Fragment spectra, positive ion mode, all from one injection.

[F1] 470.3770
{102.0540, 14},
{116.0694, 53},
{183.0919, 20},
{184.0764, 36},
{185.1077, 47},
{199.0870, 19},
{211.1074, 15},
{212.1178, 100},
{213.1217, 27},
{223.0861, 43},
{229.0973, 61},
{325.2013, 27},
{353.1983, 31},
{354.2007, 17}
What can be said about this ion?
Small ions: 116.0694 C5H10NO2+, 102.0540 C4H8NO2+. It comes off at 5.4 min.

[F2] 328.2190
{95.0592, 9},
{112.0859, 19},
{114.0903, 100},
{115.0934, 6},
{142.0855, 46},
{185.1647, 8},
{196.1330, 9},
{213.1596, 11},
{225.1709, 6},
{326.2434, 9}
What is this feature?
Best ion formula, uncertain: C16H30N3O4+. It comes off at 5.1 min.
Peak formulas, by exact mass: 95.0592: C5H7N2+ | 112.0859: C5H10N3+ | 114.0903: C6H12NO+ | 142.0855: C7H12NO2+ loss of C9H18N2O2 | 185.1647: C10H21N2O+ loss of C6H9NO3 | 196.1330: C11H18NO2+ loss of C5H12N2O2 | 213.1596: C11H21N2O2+ loss of C5H9NO2

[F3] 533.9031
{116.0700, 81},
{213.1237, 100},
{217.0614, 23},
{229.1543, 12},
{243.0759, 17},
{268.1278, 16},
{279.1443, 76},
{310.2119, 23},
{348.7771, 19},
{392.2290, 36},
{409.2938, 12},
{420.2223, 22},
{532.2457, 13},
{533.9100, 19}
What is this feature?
Small ions: 116.0700 C5H10NO2+. It comes off at 5.5 min.

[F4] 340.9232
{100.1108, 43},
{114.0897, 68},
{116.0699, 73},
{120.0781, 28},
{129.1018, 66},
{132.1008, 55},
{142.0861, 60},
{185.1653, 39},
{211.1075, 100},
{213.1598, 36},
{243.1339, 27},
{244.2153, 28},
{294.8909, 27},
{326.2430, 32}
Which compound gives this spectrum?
Small ions: 116.0699 C5H10NO2+, 100.1108 C6H14N+. It comes off at 5.6 min.

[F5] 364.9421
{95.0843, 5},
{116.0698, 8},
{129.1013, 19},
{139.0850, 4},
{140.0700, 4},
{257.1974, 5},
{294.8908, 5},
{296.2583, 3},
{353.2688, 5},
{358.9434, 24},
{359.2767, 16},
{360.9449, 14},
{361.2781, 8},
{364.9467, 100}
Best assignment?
Small ions: 116.0698 C5H10NO2+. It comes off at 5.4 min.

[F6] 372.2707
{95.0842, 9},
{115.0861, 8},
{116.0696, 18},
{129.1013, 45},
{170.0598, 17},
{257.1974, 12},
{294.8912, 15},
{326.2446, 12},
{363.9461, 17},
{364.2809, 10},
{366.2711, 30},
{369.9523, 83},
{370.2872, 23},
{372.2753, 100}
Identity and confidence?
Small ions: 116.0696 C5H10NO2+, 115.0861 C5H11N2O+. It comes off at 5.5 min.

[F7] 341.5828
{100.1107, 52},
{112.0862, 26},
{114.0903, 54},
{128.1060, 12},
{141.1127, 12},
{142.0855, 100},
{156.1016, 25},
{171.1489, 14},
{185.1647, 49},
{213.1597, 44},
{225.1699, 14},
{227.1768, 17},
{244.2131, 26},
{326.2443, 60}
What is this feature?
Small ions: 100.1107 C6H14N+. It comes off at 5.5 min.

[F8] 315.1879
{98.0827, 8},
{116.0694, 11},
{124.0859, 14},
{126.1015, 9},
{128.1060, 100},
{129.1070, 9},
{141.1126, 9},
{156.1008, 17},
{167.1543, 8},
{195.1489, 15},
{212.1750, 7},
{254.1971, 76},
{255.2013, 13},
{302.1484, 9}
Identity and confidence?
Tentative formulas, best first: C15H27N2O5+ (score 0.10, explains 80%). Small ions: 167.1543 C10H19N2+, 116.0694 C5H10NO2+. It comes off at 5.5 min.

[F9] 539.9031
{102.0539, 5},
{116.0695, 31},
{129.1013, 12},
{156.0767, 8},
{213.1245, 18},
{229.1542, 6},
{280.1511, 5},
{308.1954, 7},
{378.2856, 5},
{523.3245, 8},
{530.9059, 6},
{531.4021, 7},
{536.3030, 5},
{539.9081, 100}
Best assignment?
Small ions: 116.0695 C5H10NO2+, 102.0539 C4H8NO2+. It comes off at 5.4 min.

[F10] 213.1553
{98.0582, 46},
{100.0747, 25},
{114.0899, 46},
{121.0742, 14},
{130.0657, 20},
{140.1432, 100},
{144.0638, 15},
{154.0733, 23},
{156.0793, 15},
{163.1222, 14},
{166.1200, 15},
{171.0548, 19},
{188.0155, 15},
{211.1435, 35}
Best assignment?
Small ions: 140.1432 C9H18N+. It comes off at 5.1 min.

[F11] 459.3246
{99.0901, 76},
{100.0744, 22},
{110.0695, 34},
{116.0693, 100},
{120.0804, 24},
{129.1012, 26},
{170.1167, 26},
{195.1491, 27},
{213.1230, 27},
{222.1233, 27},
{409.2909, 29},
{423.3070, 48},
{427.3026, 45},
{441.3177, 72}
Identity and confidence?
Tentative formulas, best first: C21H43N6O5+ (score 0.20, explains 100%). Neutral losses: H2O to 441.3177, CH4O to 427.3026, 2 H2O to 423.3070. Small ions: 116.0693 C5H10NO2+, 99.0901 C5H11N2+. It comes off at 5.1 min.

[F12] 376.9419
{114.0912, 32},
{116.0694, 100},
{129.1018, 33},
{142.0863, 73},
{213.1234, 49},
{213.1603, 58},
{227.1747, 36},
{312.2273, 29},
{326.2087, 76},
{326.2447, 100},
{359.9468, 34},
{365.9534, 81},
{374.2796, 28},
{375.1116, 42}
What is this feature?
Small ions: 116.0694 C5H10NO2+. It comes off at 5.6 min.

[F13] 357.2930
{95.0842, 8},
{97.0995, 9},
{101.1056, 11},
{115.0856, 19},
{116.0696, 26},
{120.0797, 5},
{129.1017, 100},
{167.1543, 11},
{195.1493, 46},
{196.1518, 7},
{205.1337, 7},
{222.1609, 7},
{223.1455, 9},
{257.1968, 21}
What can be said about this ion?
Small ions: 167.1543 C10H19N2+, 116.0696 C5H10NO2+, 115.0856 C5H11N2O+, 101.1056 C5H13N2+, 97.0995 C7H13+. It comes off at 5.4 min.

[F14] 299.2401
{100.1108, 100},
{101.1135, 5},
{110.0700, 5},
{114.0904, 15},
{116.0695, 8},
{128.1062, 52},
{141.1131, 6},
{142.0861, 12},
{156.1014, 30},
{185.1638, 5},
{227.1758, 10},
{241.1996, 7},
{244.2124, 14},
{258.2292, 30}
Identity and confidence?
Small ions: 116.0695 C5H10NO2+, 100.1108 C6H14N+. It comes off at 5.2 min.

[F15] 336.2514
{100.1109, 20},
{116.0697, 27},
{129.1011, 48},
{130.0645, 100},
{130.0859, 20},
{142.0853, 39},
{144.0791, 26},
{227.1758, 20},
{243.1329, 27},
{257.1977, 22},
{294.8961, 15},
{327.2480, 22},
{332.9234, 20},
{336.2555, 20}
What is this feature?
Best ion formula, uncertain: C20H34NO3+. It comes off at 5.7 min.
Peak formulas, by exact mass: 100.1109: C6H14N+ | 116.0697: C5H10NO2+ | 130.0645: C9H8N+ | 130.0859: C6H12NO2+ | 142.0853: C7H12NO2+ loss of C13H22O | 144.0791: C10H10N+ loss of C10H24O3 | 227.1758: C17H23+ loss of C3H11NO3

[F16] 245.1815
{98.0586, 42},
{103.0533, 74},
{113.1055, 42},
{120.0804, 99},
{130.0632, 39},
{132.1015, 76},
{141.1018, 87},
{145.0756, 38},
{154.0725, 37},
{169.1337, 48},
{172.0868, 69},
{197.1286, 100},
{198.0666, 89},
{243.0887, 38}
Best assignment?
Small ions: 113.1055 C6H13N2+. It comes off at 5.2 min.

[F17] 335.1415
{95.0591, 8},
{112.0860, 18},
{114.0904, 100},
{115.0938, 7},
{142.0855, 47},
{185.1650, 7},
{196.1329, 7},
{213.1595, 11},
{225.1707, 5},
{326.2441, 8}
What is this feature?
Tentative formulas, best first: C13H23N2O8+ (score 0.17, explains 71%); C17H23N2O3S+ (score 0.12, explains 79%). It comes off at 5.1 min.

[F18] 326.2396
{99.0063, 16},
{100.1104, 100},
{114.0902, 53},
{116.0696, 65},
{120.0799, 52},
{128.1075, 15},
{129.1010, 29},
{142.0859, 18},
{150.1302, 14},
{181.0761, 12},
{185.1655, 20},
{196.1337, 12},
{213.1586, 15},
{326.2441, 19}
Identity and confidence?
Tentative formulas, best first: C17H32N3O3+ (score 0.11, explains 85%). Small ions: 116.0696 C5H10NO2+, 100.1104 C6H14N+. It comes off at 5.4 min.

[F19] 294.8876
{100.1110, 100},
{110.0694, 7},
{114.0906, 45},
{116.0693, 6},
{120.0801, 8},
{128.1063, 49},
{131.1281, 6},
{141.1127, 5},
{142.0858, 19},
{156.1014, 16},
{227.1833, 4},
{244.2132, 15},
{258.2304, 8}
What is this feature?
No confident match or formula. It comes off at 5.1 min.

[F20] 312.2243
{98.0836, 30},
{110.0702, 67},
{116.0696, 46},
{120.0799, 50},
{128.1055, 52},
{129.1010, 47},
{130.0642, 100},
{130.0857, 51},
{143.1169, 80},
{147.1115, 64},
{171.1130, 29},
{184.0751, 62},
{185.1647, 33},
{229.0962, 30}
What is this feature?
Small ions: 116.0696 C5H10NO2+. It comes off at 5.3 min.

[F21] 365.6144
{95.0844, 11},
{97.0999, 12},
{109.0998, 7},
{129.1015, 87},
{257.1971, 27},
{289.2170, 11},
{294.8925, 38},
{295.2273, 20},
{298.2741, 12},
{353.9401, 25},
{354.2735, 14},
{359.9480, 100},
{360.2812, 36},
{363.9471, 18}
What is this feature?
Small ions: 97.0999 C7H13+. It comes off at 5.6 min.

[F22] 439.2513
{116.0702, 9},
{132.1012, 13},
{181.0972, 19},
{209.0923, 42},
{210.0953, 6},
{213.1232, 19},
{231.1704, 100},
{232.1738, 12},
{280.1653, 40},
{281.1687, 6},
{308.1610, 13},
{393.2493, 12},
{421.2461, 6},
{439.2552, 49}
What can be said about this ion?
Best ion formula, uncertain: C21H35N4O6+. A better scan would help confirm this. It comes off at 5.2 min.
Peak formulas, by exact mass: 116.0702: C5H10NO2+ | 132.1012: C6H14NO2+ | 181.0972: C9H13N2O2+ | 209.0923: C10H13N2O3+ | 213.1232: C10H17N2O3+ | 393.2493: C20H33N4O4+ loss of CH2O2 | 421.2461: C21H33N4O5+ loss of H2O | 439.2552: precursor

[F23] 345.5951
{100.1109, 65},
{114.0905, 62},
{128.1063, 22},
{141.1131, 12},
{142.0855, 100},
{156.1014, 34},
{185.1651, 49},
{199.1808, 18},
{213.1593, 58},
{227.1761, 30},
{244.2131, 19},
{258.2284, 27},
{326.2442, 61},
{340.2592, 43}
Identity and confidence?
Small ions: 100.1109 C6H14N+. It comes off at 5.6 min.

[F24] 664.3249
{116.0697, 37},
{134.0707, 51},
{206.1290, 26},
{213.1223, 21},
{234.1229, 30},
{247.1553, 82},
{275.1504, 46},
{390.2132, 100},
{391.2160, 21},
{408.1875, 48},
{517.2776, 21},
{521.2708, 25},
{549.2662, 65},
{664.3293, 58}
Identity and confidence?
Tentative formulas, best first: C41H46NO7+ (score 0.08, explains 96%). Small ions: 116.0697 C5H10NO2+. It comes off at 5.2 min.

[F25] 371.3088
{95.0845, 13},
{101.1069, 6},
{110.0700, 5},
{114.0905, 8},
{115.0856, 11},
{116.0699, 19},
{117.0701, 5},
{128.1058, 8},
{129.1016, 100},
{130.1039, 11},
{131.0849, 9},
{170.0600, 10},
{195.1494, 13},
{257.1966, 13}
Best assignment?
Small ions: 116.0699 C5H10NO2+, 115.0856 C5H11N2O+, 101.1069 C5H13N2+. It comes off at 5.5 min.

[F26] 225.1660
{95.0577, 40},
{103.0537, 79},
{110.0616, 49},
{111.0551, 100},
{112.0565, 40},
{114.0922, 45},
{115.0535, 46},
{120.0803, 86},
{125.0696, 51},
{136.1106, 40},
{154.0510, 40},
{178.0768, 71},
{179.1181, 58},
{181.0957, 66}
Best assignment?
No confident match or formula. It comes off at 5.2 min.

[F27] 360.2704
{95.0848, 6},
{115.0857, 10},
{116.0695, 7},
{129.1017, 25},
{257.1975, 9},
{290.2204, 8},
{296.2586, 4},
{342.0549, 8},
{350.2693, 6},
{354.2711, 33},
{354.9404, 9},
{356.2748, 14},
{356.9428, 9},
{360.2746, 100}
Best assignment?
Small ions: 116.0695 C5H10NO2+, 115.0857 C5H11N2O+. It comes off at 5.4 min.

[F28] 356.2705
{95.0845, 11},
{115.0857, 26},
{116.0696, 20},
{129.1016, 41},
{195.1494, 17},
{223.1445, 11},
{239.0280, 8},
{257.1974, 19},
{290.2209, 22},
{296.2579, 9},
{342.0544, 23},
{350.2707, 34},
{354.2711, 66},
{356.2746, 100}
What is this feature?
Small ions: 116.0696 C5H10NO2+, 115.0857 C5H11N2O+. It comes off at 5.4 min.

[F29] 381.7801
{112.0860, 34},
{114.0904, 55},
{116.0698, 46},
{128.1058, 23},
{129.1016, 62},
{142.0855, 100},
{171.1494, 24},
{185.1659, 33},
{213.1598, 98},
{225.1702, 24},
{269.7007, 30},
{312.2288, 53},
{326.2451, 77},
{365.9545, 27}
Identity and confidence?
Small ions: 116.0698 C5H10NO2+. It comes off at 5.5 min.

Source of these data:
Species: Photorhabdus or Xenorhabdus
MS platform: impact
Preparation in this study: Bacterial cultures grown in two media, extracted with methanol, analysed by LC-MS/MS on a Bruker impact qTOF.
Run details: method: Bruker impact qTOF LC-MS/MS; extract: methanol; material: bacterial culture extract
Title: PhotoXeno Thai screen
Tags: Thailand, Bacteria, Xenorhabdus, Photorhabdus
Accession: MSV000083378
